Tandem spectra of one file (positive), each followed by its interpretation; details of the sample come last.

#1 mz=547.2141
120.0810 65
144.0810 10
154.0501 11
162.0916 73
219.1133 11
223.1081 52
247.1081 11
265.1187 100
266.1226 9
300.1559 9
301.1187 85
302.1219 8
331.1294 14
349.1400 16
Precursor loses C12H20O10 to 223.1081. Fragments with one fitting formula: 154.0501 C7H8NO3+, 144.0810 C10H10N+. No formula scored well. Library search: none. Observed at 102 s.

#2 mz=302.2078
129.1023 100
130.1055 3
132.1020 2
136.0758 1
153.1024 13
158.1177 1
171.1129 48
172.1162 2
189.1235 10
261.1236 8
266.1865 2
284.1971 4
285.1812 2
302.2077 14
C14H28N3O4+; most likely C14H27N3O4 as [M+H]+. No structure assigned. Class: Carboxylic acids and derivatives. Confidence 0.98. Observed at 86 s.
Structure candidates for C14H27N3O4 [M+H]+, most likely first: CC(=O)NC(CCCCN)C(=O)NC(CC(C)C)C(=O)O (in silico) 8%; CCC(C)C(NC(=O)C(CCCCN)NC(C)=O)C(=O)O (in silico) 3%; not listed 89%
Fragment ions: m/z 302.2077 C14H28N3O4+ (precursor); m/z 189.1235 C8H17N2O3+; m/z 171.1129 C8H15N2O2+; m/z 153.1024 C8H13N2O+

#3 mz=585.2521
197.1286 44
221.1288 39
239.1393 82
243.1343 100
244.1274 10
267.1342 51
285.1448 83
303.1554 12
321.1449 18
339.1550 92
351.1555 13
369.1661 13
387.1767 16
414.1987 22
No formula scored well. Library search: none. Observed at 100 s.

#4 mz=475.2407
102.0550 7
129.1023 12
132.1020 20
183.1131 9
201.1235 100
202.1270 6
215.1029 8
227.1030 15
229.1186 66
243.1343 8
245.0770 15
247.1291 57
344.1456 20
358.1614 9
C20H35N4O9+; most likely C20H34N4O9 as [M+H]+. No structure assigned. This scan alone may not settle the call. Confidence 0.85. Observed at 113 s.
Fragment ions: m/z 358.1614 C15H24N3O7+; m/z 344.1456 C14H22N3O7+; m/z 247.1291 C10H19N2O5+; m/z 245.0770 C9H13N2O6+; m/z 243.1343 C11H19N2O4+; m/z 229.1186 C10H17N2O4+; m/z 227.1030 C10H15N2O4+; m/z 215.1029 C9H15N2O4+; m/z 201.1235 C9H17N2O3+; m/z 183.1131 C9H15N2O2+; m/z 132.1020 C6H14NO2+; m/z 102.0550 C4H8NO2+

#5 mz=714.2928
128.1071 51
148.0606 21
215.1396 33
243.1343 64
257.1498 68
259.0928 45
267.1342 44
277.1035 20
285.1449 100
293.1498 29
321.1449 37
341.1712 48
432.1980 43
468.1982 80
Fragments with one fitting formula: 148.0606 C5H10NO4+, 128.1071 C7H14NO+. Formula candidates: C28H48N3O18+ (100% of fragment height). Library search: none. Observed at 87 s.

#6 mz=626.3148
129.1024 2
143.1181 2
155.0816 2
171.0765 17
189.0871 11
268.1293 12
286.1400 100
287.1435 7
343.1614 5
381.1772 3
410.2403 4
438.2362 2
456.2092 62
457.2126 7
Ion formula probably C27H44N7O10+. Confidence 0.66. Observed at 101 s.
Fragment ions: m/z 456.2092 C19H30N5O8+; m/z 286.1400 C12H20N3O5+; m/z 268.1293 C12H18N3O4+; m/z 189.0871 C7H13N2O4+; m/z 171.0765 C7H11N2O3+

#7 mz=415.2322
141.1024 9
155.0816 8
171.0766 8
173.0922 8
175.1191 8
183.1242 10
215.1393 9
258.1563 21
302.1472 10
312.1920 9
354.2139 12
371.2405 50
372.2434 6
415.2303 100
Fragments with one fitting formula: 173.0922 C7H13N2O3+, 171.0766 C7H11N2O3+, 155.0816 C7H11N2O2+, 141.1024 C7H13N2O+. No formula scored well. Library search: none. Observed at 81 s.

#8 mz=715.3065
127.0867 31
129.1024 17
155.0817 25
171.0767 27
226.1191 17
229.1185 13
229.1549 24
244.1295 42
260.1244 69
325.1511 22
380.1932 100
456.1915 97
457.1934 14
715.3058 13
C29H47N8O11S+; most likely C29H46N8O11S as [M+H]+. No structure assigned. Confidence 0.85. Observed at 107 s.
Fragment ions: m/z 715.3058 C29H47N8O11S+ (precursor); m/z 260.1244 C10H18N3O5+; m/z 244.1295 C10H18N3O4+; m/z 229.1549 C11H21N2O3+; m/z 226.1191 C10H16N3O3+; m/z 171.0767 C7H11N2O3+; m/z 155.0817 C7H11N2O2+; m/z 127.0867 C6H11N2O+

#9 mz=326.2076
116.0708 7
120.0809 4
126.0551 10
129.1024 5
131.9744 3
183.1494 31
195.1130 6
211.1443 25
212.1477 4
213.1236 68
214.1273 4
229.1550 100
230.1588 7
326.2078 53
[M+H]+ of C16H27N3O4; a weak lead is Pro-Pro-Ile, CCC(C)C(NC(=O)C1CCCN1C(=O)C1CCCN1)C(=O)O or something close to it. Confidence 0.51. Observed at 86 s.
Structure candidates for C16H27N3O4 [M+H]+, most likely first: Pro-Ile-Pro, CCC(C)C(NC(=O)C1CCCN1)C(=O)N1CCCC1C(=O)O 20%; Pro-Pro-Ile, CCC(C)C(NC(=O)C1CCCN1C(=O)C1CCCN1)C(=O)O 11%; Pro-Leu-Pro, CC(C)CC(NC(=O)C1CCCN1)C(=O)N1CCCC1C(=O)O 8%; Pro-Pro-Leu, CC(C)CC(NC(=O)C1CCCN1C(=O)C1CCCN1)C(=O)O 5%; not listed 56%
Fragment ions: m/z 326.2078 C16H28N3O4+ (precursor); m/z 229.1550 C11H21N2O3+; m/z 213.1236 C10H17N2O3+; m/z 211.1443 C11H19N2O2+; m/z 195.1130 C10H15N2O2+; m/z 183.1494 C10H19N2O+; m/z 126.0551 C6H8NO2+; m/z 116.0708 C5H10NO2+

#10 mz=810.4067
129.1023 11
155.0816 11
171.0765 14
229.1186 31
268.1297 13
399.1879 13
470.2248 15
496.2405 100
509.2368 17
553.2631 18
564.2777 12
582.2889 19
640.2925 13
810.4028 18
Fragments with one fitting formula: 171.0765 C7H11N2O3+, 155.0816 C7H11N2O2+. No formula scored well. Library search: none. Observed at 112 s.

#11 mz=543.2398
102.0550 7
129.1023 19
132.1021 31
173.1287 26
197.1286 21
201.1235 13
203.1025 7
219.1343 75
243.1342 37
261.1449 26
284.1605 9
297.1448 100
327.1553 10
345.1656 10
Ion formula probably C21H39N2O14+. Confidence 0.75. Observed at 86 s.
Fragment ions: m/z 345.1656 C15H25N2O7+; m/z 297.1448 C14H21N2O5+; m/z 261.1449 C11H21N2O5+; m/z 243.1342 C11H19N2O4+; m/z 219.1343 C9H19N2O4+; m/z 203.1025 C8H15N2O4+; m/z 201.1235 C9H17N2O3+; m/z 197.1286 C10H17N2O2+; m/z 173.1287 C8H17N2O2+; m/z 132.1021 C6H14NO2+; m/z 102.0550 C4H8NO2+

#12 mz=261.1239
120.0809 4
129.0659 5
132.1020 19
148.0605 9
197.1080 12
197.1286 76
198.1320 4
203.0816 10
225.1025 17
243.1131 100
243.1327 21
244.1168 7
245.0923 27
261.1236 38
Composition C14H17N2O3+; not identified further. This scan alone may not settle the call. Confidence 0.95. Observed at 78 s.
Fragment ions: m/z 261.1236 C14H17N2O3+ (precursor); m/z 245.0923 C13H13N2O3+; m/z 243.1131 C14H15N2O2+; m/z 225.1025 C14H13N2O+; m/z 203.0816 C11H11N2O2+; m/z 197.1080 C13H13N2+; m/z 129.0659 C5H9N2O2+

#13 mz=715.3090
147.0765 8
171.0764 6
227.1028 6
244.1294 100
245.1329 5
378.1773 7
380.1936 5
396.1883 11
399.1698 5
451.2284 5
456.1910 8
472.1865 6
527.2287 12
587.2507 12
C29H47N8O11S+; most likely C29H46N8O11S as [M+H]+. No structure assigned. This scan alone may not settle the call. Confidence 0.74. Observed at 98 s.
Fragment ions: m/z 380.1936 C17H26N5O5+; m/z 244.1294 C10H18N3O4+; m/z 171.0764 C7H11N2O3+; m/z 147.0765 C5H11N2O3+

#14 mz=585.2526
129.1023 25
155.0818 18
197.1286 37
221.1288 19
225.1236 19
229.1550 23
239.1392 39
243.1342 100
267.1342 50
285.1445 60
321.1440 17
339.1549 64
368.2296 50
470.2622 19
Fragments with one fitting formula: 155.0818 C7H11N2O2+. Formula candidates: C24H37N6O11+ (100% of fragment height). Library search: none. Observed at 107 s.

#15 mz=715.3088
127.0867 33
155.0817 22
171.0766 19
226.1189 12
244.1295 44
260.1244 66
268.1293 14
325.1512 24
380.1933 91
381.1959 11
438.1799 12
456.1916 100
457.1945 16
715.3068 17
C29H47N8O11S+; most likely C29H46N8O11S as [M+H]+. No structure assigned. Confidence 0.86. Observed at 105 s.
Fragment ions: m/z 715.3068 C29H47N8O11S+ (precursor); m/z 268.1293 C12H18N3O4+; m/z 260.1244 C10H18N3O5+; m/z 244.1295 C10H18N3O4+; m/z 226.1189 C10H16N3O3+; m/z 171.0766 C7H11N2O3+; m/z 155.0817 C7H11N2O2+; m/z 127.0867 C6H11N2O+

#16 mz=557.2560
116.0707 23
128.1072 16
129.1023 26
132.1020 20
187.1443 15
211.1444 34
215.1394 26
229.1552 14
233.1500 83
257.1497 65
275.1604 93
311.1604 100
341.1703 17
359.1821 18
Precursor loses C12H20O10 to 233.1500. Fragments with one fitting formula: 132.1020 C6H14NO2+, 128.1072 C7H14NO+, 116.0707 C5H10NO2+. No formula scored well. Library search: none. Observed at 87 s.

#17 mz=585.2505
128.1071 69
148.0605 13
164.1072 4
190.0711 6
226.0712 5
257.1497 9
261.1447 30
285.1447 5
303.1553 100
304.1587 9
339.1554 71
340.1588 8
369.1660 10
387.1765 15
C23H41N2O15+; most likely C23H40N2O15 as [M+H]+. No structure assigned. This scan alone may not settle the call. Confidence 0.71. Observed at 78 s.
Fragment ions: m/z 387.1765 C17H27N2O8+; m/z 303.1553 C13H23N2O6+; m/z 285.1447 C13H21N2O5+; m/z 261.1447 C11H21N2O5+; m/z 257.1497 C12H21N2O4+; m/z 226.0712 C10H12NO5+; m/z 190.0711 C7H12NO5+; m/z 164.1072 C10H14NO+; m/z 148.0605 C5H10NO4+; m/z 128.1071 C7H14NO+

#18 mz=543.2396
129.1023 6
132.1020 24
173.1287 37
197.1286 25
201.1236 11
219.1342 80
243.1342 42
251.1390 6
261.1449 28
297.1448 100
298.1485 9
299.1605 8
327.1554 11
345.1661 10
Ion formula probably C21H39N2O14+. Confidence 0.75. Observed at 81 s.
Fragment ions: m/z 345.1661 C15H25N2O7+; m/z 299.1605 C14H23N2O5+; m/z 297.1448 C14H21N2O5+; m/z 261.1449 C11H21N2O5+; m/z 251.1390 C13H19N2O3+; m/z 243.1342 C11H19N2O4+; m/z 219.1342 C9H19N2O4+; m/z 201.1236 C9H17N2O3+; m/z 197.1286 C10H17N2O2+; m/z 173.1287 C8H17N2O2+; m/z 132.1020 C6H14NO2+

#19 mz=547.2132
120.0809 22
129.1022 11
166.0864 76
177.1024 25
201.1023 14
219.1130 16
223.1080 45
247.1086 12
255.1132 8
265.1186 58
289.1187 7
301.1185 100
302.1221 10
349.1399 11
Precursor loses C12H20O10 to 223.1080. No formula scored well. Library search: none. Observed at 80 s.

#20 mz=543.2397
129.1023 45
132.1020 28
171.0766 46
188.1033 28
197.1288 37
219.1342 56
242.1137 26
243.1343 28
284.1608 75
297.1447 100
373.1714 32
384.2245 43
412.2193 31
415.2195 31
Ion formula probably C21H39N2O14+. This scan alone may not settle the call. Confidence 0.74. Observed at 92 s.
Fragment ions: m/z 415.2195 C17H35O11+; m/z 412.2193 C17H34NO10+; m/z 384.2245 C16H34NO9+; m/z 373.1714 C14H29O11+; m/z 297.1447 C14H21N2O5+; m/z 243.1343 C11H19N2O4+; m/z 219.1342 C9H19N2O4+; m/z 197.1288 C10H17N2O2+; m/z 171.0766 C7H11N2O3+; m/z 132.1020 C6H14NO2+

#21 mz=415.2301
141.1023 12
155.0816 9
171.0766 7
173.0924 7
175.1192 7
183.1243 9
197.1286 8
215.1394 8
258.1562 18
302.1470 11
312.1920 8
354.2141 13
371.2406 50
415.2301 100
Precursor loses CO2 to 371.2406. Formula candidates: C17H31N6O6+ (96% of fragment height). Top candidate: [M+H]+ of C17H30N6O6. If C17H31N6O6+: main product ions: 371.2406 C16H31N6O4+, 354.2141 C16H28N5O4+, 312.1920 C15H26N3O4+, 302.1470 C11H20N5O5+, 258.1562 C10H20N5O3+, 215.1394 C10H19N2O3+, 197.1286 C10H17N2O2+, 183.1243 C8H15N4O+, 175.1192 C6H15N4O2+, 173.0924 C7H13N2O3+, 171.0766 C7H11N2O3+, 155.0816 C7H11N2O2+, 141.1023 C7H13N2O+. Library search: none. Observed at 81 s.

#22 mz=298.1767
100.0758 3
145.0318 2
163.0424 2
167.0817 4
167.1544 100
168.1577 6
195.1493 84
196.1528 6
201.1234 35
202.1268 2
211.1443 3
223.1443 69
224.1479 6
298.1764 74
Ion formula probably C14H24N3O4+. Confidence 0.52. Observed at 88 s.
Fragment ions: m/z 298.1764 C14H24N3O4+ (precursor); m/z 223.1443 C12H19N2O2+; m/z 201.1234 C9H17N2O3+; m/z 195.1493 C11H19N2O+; m/z 167.1544 C10H19N2+

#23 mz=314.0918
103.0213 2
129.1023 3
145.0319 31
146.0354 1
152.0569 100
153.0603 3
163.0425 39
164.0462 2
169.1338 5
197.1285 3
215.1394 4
Likely CSCC1OC(n2cnc3c(=O)[nH]c(N)nc32)C(O)C1O (C11H15N5O4S, [M+H]+). Confidence 0.74. Observed at 82 s.
Structure candidates for C11H15N5O4S [M+H]+, most likely first: CSCC1OC(n2cnc3c(=O)[nH]c(N)nc32)C(O)C1O 74%; not listed 26%
Fragment ions: m/z 163.0425 C6H11O3S+ from *C1OC(CSC)C(O)C1O; m/z 152.0569 C5H6N5O+ protonated guanine; m/z 145.0319 C6H9O2S+

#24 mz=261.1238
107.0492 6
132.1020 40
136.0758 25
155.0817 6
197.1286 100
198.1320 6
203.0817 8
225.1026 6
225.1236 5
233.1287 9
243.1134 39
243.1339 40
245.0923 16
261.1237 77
Composition C14H17N2O3+; not identified further. Observed at 84 s.

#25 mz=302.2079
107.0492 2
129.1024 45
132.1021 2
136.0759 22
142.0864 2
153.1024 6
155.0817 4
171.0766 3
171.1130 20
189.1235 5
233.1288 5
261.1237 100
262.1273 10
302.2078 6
Ion formula probably C14H28N3O4+. The call may need more than this one scan. Some main peaks are unassigned, so the spectrum may be mixed. Observed at 91 s.

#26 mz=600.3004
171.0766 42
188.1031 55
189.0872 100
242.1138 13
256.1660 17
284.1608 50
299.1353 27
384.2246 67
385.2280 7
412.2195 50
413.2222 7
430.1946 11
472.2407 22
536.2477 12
Fragments with one fitting formula: 171.0766 C7H11N2O3+. No formula scored well. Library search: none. Observed at 91 s.

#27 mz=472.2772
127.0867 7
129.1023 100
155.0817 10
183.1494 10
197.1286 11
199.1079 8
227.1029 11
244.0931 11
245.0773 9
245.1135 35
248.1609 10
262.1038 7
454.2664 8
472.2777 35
C21H38N5O7+; most likely C21H37N5O7 as [M+H]+. No structure assigned. Confidence 0.78. Observed at 92 s.
Fragment ions: m/z 472.2777 C21H38N5O7+ (precursor); m/z 454.2664 C21H36N5O6+; m/z 262.1038 C9H16N3O6+; m/z 248.1609 C10H22N3O4+; m/z 245.1135 C10H17N2O5+; m/z 245.0773 C9H13N2O6+; m/z 244.0931 C9H14N3O5+; m/z 227.1029 C10H15N2O4+; m/z 199.1079 C9H15N2O3+; m/z 197.1286 C10H17N2O2+; m/z 183.1494 C10H19N2O+; m/z 155.0817 C7H11N2O2+; m/z 127.0867 C6H11N2O+

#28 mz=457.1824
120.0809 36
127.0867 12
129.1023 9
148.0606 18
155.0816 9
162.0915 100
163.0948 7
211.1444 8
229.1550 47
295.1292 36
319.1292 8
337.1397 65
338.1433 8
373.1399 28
C20H29N2O10+; most likely C20H28N2O10 as [M+H]+. No structure assigned. Confidence 0.72. Observed at 110 s.
Fragment ions: m/z 373.1399 C19H21N2O6+; m/z 337.1397 C16H21N2O6+; m/z 319.1292 C16H19N2O5+; m/z 295.1292 C14H19N2O5+; m/z 229.1550 C11H21N2O3+; m/z 211.1444 C11H19N2O2+; m/z 162.0915 C10H12NO+; m/z 155.0816 C7H11N2O2+; m/z 148.0606 C5H10NO4+; m/z 127.0867 C6H11N2O+

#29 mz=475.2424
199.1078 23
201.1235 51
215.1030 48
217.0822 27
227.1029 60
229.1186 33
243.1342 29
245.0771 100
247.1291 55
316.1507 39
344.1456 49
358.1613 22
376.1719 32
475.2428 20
Ion formula probably C20H35N4O9+. This scan alone may not settle the call. Confidence 0.55. Observed at 107 s.
Fragment ions: m/z 475.2428 C20H35N4O9+ (precursor); m/z 376.1719 C15H26N3O8+; m/z 358.1613 C15H24N3O7+; m/z 344.1456 C14H22N3O7+; m/z 316.1507 C13H22N3O6+; m/z 247.1291 C10H19N2O5+; m/z 245.0771 C9H13N2O6+; m/z 243.1342 C11H19N2O4+; m/z 229.1186 C10H17N2O4+; m/z 227.1029 C10H15N2O4+; m/z 217.0822 C8H13N2O5+; m/z 215.1030 C9H15N2O4+; m/z 201.1235 C9H17N2O3+; m/z 199.1078 C9H15N2O3+

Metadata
Organism or sample type: Bacillus sp. OK838
Instrument: Q Exactive
Study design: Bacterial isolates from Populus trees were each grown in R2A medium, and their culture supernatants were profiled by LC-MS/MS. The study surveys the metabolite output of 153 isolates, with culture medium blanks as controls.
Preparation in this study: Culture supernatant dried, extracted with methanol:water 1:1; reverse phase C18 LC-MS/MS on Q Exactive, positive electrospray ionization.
This injection: material: culture supernatant; extract: methanol-water (1:1); method: C18 reverse phase, positive mode, Q Exactive; medium: R2A; strain: Bacillus sp. OK838
Study: Populus trees 153 microbial isolates
Repository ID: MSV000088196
